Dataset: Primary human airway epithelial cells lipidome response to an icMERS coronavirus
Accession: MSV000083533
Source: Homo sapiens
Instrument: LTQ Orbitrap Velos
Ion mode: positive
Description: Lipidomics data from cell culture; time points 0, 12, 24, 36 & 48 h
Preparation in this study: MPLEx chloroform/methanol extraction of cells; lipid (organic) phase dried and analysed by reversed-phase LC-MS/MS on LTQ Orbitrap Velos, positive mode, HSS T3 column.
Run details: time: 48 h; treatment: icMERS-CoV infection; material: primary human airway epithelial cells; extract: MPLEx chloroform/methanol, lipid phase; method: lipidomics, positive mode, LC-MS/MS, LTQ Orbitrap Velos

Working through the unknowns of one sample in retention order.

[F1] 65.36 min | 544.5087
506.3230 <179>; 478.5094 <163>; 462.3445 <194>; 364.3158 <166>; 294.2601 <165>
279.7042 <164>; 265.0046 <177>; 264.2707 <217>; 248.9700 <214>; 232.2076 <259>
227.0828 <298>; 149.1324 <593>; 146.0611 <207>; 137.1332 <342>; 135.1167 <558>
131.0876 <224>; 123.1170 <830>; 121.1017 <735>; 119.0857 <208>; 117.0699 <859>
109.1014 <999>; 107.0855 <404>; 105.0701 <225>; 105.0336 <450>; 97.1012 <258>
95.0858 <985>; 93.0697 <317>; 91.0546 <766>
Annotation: Ion formula probably C36H66NO2+. Estimated probability 0.54.
Annotated peaks: 91.0546 C7H7+ | 93.0697 C7H9+ | 95.0858 C7H11+ | 97.1012 C7H13+ | 105.0336 C7H5O+ | 105.0701 C8H9+ | 107.0855 C8H11+ | 109.1014 C8H13+ | 117.0699 C9H9+ | 119.0857 C9H11+ | 121.1017 C9H13+ | 123.1170 C9H15+ | 135.1167 C10H15+ | 137.1332 C10H17+ | 146.0611 C9H8NO+ | 149.1324 C11H17+ | 232.2076 C16H26N+

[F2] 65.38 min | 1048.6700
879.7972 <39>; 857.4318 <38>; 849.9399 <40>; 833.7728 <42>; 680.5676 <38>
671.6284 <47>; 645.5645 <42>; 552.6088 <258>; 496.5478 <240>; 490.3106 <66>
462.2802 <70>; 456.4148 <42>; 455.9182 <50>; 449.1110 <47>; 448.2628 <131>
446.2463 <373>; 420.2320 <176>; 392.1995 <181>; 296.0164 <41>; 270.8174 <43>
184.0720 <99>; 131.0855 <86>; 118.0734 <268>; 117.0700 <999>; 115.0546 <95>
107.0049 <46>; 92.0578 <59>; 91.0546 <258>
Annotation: Small ions: 131.0855 C10H11+, 117.0700 C9H9+, 115.0546 C9H7+, 91.0546 C7H7+. Possible markers: 91.0546 (benzyl or tropylium). Formula: undetermined. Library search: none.

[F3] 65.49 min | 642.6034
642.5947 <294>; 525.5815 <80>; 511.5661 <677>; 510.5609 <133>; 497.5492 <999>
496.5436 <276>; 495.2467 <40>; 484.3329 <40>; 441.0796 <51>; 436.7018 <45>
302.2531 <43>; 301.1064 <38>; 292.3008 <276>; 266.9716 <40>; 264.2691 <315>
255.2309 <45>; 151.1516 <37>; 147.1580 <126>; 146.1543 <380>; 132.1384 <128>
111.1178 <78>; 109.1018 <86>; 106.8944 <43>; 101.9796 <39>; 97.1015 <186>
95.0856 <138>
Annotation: Ion formula probably C39H80NO5+. Estimated probability 0.77.
Annotated peaks: 95.0856 C7H11+ | 97.1015 C7H13+ | 109.1018 C8H13+ | 111.1178 C8H15+ | 132.1384 C7H18NO+ | 146.1543 C8H20NO+ | 255.2309 C16H31O2+ | 264.2691 C18H34N+ | 292.3008 C20H38N+ | 496.5436 C33H70NO+ loss of C6H10O4 | 510.5609 C34H72NO+ loss of C5H8O4

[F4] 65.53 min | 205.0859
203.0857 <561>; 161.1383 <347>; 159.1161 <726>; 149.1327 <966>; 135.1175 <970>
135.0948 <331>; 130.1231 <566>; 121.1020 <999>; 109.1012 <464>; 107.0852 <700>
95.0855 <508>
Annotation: Ion formula probably C12H13O3+.

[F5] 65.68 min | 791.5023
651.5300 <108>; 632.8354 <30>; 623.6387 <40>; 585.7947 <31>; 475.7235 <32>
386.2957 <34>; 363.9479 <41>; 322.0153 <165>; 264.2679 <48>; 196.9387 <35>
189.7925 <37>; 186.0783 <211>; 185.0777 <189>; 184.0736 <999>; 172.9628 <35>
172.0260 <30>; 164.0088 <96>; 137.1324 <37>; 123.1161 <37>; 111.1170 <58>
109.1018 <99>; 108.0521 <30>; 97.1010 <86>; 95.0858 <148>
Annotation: Small ions: 111.1170 C8H15+, 109.1018 C8H13+, 97.1010 C7H13+, 95.0858 C7H11+. Formula: undetermined. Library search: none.

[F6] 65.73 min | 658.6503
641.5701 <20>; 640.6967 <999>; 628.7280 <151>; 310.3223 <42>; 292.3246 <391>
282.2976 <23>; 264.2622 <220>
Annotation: The ion is C44H84NO2+. This scan alone may not settle the call. Much of the strong signal is not assigned to this ion.

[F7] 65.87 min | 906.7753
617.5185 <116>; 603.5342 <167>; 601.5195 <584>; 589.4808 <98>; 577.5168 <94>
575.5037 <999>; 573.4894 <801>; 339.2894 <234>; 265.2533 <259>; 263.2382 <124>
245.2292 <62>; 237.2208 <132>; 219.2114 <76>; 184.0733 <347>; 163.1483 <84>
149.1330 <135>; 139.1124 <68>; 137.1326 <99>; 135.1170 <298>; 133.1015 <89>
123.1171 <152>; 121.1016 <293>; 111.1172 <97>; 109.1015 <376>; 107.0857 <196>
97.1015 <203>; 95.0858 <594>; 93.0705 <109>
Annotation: Small ions: 163.1483 C12H19+, 149.1330 C11H17+, 139.1124 C9H15O+, 137.1326 C10H17+, 135.1170 C10H15+, 133.1015 C10H13+, 123.1171 C9H15+, 121.1016 C9H13+, 111.1172 C8H15+, 109.1015 C8H13+, 107.0857 C8H11+, 97.1015 C7H13+, 95.0858 C7H11+, 93.0705 C7H9+. Formula: undetermined. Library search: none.

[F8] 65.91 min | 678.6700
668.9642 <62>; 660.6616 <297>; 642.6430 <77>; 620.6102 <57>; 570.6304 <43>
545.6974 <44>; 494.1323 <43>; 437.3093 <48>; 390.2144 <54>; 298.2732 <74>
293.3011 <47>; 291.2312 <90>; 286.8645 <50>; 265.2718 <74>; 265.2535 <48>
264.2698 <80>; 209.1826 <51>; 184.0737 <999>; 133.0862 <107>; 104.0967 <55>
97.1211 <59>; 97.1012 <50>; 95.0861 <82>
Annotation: Mass differences fit H2O to 660.6616. Small ions: 133.0862 C6H13O3+, 97.1012 C7H13+, 95.0861 C7H11+. Formula: undetermined. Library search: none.

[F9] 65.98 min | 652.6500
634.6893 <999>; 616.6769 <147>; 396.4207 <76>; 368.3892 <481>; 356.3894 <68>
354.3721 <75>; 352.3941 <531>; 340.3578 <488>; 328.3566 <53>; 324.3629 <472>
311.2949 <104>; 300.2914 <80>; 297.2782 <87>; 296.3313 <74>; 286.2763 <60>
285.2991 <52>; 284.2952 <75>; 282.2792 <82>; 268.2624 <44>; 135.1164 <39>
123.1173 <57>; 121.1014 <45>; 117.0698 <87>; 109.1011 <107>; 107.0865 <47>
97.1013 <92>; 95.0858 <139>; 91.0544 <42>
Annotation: Mass differences fit HCl to 616.6769. Small ions: 123.1173 C9H15+, 117.0698 C9H9+, 109.1011 C8H13+, 97.1013 C7H13+, 95.0858 C7H11+. Formula: undetermined. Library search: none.

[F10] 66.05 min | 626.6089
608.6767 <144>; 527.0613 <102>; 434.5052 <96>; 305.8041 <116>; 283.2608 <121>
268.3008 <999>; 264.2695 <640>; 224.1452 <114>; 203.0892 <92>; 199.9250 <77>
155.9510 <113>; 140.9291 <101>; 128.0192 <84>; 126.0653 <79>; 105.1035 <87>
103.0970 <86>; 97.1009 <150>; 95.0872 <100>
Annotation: Ion formula probably C39H80NO4+. Estimated probability 0.88.
Annotated peaks: 97.1009 C7H13+ | 264.2695 C18H34N+ | 268.3008 C18H38N+

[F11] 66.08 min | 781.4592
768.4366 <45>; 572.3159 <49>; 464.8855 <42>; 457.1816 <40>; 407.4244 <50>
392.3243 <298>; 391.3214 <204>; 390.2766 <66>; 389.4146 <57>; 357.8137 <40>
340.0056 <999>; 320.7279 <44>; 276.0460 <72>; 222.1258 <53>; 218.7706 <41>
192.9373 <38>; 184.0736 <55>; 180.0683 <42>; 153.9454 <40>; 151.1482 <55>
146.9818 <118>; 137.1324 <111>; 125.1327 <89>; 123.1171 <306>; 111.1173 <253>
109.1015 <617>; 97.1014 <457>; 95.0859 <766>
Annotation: Small ions: 151.1482 C11H19+, 137.1324 C10H17+, 125.1327 C9H17+, 123.1171 C9H15+, 111.1173 C8H15+, 109.1015 C8H13+, 97.1014 C7H13+, 95.0859 C7H11+. Formula: undetermined. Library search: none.

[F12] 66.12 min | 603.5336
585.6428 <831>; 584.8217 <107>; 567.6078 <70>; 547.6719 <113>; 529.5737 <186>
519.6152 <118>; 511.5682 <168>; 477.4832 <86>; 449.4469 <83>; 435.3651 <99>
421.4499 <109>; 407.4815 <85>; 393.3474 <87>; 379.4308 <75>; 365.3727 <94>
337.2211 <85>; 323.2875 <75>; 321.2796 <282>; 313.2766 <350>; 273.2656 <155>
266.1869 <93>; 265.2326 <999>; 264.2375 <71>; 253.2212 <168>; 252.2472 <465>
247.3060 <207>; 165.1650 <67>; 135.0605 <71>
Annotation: The ion is C39H71O4+. This scan alone may not settle the call.

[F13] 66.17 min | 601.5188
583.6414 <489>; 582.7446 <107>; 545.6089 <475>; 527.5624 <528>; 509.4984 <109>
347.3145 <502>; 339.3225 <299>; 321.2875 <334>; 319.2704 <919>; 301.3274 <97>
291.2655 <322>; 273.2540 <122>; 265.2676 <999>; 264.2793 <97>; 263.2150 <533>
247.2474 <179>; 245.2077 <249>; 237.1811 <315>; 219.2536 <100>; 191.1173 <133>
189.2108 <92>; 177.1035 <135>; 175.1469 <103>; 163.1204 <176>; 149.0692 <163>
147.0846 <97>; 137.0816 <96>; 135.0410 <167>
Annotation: Ion formula probably C39H69O4+. This scan alone may not settle the call.

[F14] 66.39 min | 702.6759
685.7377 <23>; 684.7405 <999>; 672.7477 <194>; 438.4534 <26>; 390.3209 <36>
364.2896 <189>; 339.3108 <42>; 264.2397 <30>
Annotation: The ion is C46H88NO3+. This scan alone may not settle the call. Much of the strong signal is not assigned to this ion.

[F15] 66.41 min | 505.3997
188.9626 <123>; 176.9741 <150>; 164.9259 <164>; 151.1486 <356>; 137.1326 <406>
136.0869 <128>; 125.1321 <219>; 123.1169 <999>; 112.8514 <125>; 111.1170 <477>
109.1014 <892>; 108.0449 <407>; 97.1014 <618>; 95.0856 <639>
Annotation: Ranked ion formulas (unconfirmed): C30H53N2O4+ (78% of fragment height). If right, neutral C30H52N2O4, [M+H]+. Assuming C30H53N2O4+: main product ions: 151.1486 C11H19+, 137.1326 C10H17+, 125.1321 C9H17+, 123.1169 C9H15+, 111.1170 C8H15+, 109.1014 C8H13+, 108.0449 C6H6NO+, 97.1014 C7H13+, 95.0856 C7H11+. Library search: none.

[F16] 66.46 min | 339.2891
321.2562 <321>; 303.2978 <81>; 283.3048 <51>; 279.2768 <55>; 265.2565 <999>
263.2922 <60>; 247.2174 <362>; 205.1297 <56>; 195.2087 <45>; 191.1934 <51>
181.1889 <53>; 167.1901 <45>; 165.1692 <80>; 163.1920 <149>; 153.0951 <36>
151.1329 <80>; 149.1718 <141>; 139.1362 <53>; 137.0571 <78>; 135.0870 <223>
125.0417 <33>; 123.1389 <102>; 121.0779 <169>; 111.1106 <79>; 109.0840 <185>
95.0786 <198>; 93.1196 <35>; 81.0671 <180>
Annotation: Ion formula probably C21H39O3+. This scan alone may not settle the call. Much of the strong signal is not assigned to this ion.

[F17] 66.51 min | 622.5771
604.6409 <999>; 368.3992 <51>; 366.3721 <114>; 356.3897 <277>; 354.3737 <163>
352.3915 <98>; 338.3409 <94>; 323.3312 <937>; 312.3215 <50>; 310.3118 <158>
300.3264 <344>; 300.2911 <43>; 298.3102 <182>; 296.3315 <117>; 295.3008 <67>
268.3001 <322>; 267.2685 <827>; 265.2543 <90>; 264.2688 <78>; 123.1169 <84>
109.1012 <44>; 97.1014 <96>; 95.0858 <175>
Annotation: Ion formula probably C39H76NO4+. Estimated probability 0.81.
Annotated peaks: 95.0858 C7H11+ | 97.1014 C7H13+ | 109.1012 C8H13+ | 123.1169 C9H15+ | 264.2688 C18H34N+ | 265.2543 C18H33O+ | 267.2685 C18H35O+ | 268.3001 C18H38N+ | 295.3008 C20H39O+ | 296.3315 C20H42N+ | 298.3102 C19H40NO+ | 300.2911 C18H38NO2+ | 300.3264 C19H42NO+ | 310.3118 C20H40NO+ | 323.3312 C22H43O+ | 338.3409 C22H44NO+ | 354.3737 C23H48NO+ | 356.3897 C23H50NO+ | 366.3721 C24H48NO+

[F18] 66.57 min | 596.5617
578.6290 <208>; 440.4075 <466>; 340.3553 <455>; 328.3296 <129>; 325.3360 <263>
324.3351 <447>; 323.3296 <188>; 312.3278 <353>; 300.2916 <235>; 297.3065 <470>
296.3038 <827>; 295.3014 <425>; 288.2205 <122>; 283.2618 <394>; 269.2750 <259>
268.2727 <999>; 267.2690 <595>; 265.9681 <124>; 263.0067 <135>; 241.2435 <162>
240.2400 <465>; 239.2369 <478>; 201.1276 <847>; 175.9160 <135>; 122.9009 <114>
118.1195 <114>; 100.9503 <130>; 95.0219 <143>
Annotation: Ion formula probably C37H74NO4+.

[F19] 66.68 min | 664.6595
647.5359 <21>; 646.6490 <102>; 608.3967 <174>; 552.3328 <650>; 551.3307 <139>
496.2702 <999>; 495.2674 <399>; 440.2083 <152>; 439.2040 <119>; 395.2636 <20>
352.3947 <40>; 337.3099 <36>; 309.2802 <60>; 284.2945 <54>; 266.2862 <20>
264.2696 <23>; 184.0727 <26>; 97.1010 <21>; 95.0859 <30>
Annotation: Ion formula probably C43H86NO3+. Much of the strong signal is not assigned to this ion.
